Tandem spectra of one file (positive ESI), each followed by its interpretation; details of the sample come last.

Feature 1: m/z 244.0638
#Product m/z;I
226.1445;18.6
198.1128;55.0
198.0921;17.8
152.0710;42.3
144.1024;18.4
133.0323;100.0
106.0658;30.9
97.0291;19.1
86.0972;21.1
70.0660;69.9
Small ions: 152.0710 C8H10NO2+, 106.0658 C7H8N+, 97.0291 C5H5O2+, 86.0972 C5H12N+, 70.0660 C4H8N+. Often a marker: 86.0972 (leucine or isoleucine immonium), 70.0660 (proline immonium); isomers are possible. Observed at 6.4 min.

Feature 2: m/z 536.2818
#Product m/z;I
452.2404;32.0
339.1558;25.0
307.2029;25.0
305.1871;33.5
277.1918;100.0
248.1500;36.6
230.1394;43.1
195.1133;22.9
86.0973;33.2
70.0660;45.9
Small ions: 86.0973 C5H12N+, 70.0660 C4H8N+. Often a marker: 86.0973 (leucine or isoleucine immonium), 70.0660 (proline immonium); isomers are possible. Observed at 6.4 min.

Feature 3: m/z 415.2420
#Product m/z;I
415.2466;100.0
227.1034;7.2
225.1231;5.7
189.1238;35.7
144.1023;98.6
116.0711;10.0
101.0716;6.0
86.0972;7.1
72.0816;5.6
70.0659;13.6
Small ions: 144.1023 C7H14NO2+, 116.0711 C5H10NO2+, 101.0716 C4H9N2O+, 86.0972 C5H12N+, 72.0816 C4H10N+, 70.0659 C4H8N+. Observed at 6.4 min.

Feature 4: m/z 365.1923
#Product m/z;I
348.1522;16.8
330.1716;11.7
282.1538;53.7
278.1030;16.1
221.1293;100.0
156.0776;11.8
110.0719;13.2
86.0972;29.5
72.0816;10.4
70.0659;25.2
Small ions: 156.0776 C6H10N3O2+, 110.0719 C5H8N3+, 86.0972 C5H12N+, 72.0816 C4H10N+, 70.0659 C4H8N+. Often a marker: 86.0972 (leucine or isoleucine immonium), 70.0659 (proline immonium); isomers are possible. Observed at 6.4 min.

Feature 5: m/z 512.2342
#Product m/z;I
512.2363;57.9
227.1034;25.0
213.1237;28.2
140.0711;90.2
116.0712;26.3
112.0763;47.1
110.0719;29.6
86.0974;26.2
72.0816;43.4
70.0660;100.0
Small ions: 140.0711 C7H10NO2+, 116.0712 C5H10NO2+, 112.0763 C6H10NO+, 110.0719 C5H8N3+, 86.0974 C5H12N+, 72.0816 C4H10N+, 70.0660 C4H8N+. Often a marker: 110.0719 (histidine immonium), 86.0974 (leucine or isoleucine immonium), 70.0660 (proline immonium); isomers are possible. Observed at 6.4 min.

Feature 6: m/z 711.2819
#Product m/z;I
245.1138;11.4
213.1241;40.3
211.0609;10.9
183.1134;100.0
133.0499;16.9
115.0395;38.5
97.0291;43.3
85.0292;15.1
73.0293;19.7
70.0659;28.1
Candidate ion formulas, none certain: C29H47N2O18+ 0.47. Small ions: 115.0395 C5H7O3+, 97.0291 C5H5O2+, 85.0292 C4H5O2+, 73.0293 C3H5O2+, 70.0659 C4H8N+. Often a marker: 70.0659 (proline immonium); isomers are possible. Observed at 6.4 min.

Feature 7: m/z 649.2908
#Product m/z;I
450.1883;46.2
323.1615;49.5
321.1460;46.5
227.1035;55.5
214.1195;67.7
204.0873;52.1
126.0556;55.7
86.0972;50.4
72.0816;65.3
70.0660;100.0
Small ions: 126.0556 C6H8NO2+, 86.0972 C5H12N+, 72.0816 C4H10N+, 70.0660 C4H8N+. Often a marker: 86.0972 (leucine or isoleucine immonium), 70.0660 (proline immonium); isomers are possible. Observed at 6.4 min.

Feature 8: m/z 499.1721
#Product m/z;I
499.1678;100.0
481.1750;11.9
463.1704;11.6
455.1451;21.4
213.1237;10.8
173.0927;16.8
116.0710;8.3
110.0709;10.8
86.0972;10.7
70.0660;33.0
Small ions: 173.0927 C7H13N2O3+, 116.0710 C5H10NO2+, 86.0972 C5H12N+, 70.0660 C4H8N+. Often a marker: 86.0972 (leucine or isoleucine immonium), 70.0660 (proline immonium); isomers are possible. Observed at 6.5 min.

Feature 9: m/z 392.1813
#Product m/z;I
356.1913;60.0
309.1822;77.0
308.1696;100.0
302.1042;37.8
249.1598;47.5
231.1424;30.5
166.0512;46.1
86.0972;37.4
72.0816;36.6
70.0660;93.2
Small ions: 86.0972 C5H12N+, 72.0816 C4H10N+, 70.0660 C4H8N+. Often a marker: 86.0972 (leucine or isoleucine immonium), 70.0660 (proline immonium); isomers are possible. Observed at 6.5 min.

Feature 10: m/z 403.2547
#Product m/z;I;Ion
241.1521;7.3;C7H21N4O5+ (loss of C11H14O)
233.1109;11.8;
171.1134;32.9;C8H15N2O2+
157.0977;24.8;C7H13N2O2+
144.1024;7.4;C7H14NO2+
143.1184;12.8;C7H15N2O+
129.1027;17.3;C6H13N2O+
86.0972;72.4;C5H12N+
72.0816;100.0;C4H10N+
70.0659;9.2;C4H8N+
C18H35N4O6+; most likely C18H34N4O6 as [M+H]+. No structure assigned. Observed at 6.5 min.

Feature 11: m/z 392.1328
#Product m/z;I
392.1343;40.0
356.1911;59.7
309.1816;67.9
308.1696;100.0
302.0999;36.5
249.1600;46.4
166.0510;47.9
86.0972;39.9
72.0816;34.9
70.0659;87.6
Ion formula probably C17H23NNaO8+. Another ion of the same compound would help confirm this. Observed at 6.5 min.

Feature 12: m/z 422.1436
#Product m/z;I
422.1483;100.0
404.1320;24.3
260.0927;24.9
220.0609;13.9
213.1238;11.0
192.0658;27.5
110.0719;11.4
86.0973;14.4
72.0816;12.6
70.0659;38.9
Mass differences fit C6H10O5 to 260.0927. Small ions: 110.0719 C5H8N3+, 86.0973 C5H12N+, 72.0816 C4H10N+, 70.0659 C4H8N+. Often a marker: 110.0719 (histidine immonium), 86.0973 (leucine or isoleucine immonium), 70.0659 (proline immonium); isomers are possible. Observed at 6.5 min.

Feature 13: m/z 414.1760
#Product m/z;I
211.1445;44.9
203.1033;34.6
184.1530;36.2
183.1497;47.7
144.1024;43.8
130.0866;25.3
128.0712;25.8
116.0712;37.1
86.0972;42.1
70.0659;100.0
Small ions: 144.1024 C7H14NO2+, 130.0866 C6H12NO2+, 128.0712 C6H10NO2+, 116.0712 C5H10NO2+, 86.0972 C5H12N+, 70.0659 C4H8N+. Often a marker: 86.0972 (leucine or isoleucine immonium), 70.0659 (proline immonium); isomers are possible. Observed at 6.5 min.

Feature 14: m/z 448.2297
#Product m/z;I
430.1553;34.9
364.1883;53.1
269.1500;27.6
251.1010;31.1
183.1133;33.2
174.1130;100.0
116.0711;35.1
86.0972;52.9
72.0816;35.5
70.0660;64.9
Small ions: 174.1130 C8H16NO3+, 116.0711 C5H10NO2+, 86.0972 C5H12N+, 72.0816 C4H10N+, 70.0660 C4H8N+. Often a marker: 86.0972 (leucine or isoleucine immonium), 70.0660 (proline immonium); isomers are possible. Observed at 6.5 min.

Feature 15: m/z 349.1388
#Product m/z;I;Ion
349.1400;100.0;precursor
331.0947;30.4;
306.0938;17.4;
243.1346;17.4;
220.0612;17.8;C11H10NO4+ (loss of C6H11NO2)
204.0866;17.6;C8H14NO5+ (loss of C9H7NO)
136.0761;29.1;C8H10NO+
86.0971;24.4;C5H12N+
81.0343;58.4;C5H5O+
70.0659;28.0;C4H8N+
C17H21N2O6+; most likely C17H20N2O6 as [M+H]+. No structure assigned. A better scan would help confirm this. Observed at 6.5 min.

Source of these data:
Source given for the study: cereal vinegar sediment (food)
Instrument: Q Exactive HF-X
Study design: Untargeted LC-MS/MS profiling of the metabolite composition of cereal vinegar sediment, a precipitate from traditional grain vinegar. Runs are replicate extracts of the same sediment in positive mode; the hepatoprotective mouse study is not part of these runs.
Material: cereal vinegar sediment
Extract: 80% methanol
Method: positive mode, HSS T3, Q Exactive HF-X
Data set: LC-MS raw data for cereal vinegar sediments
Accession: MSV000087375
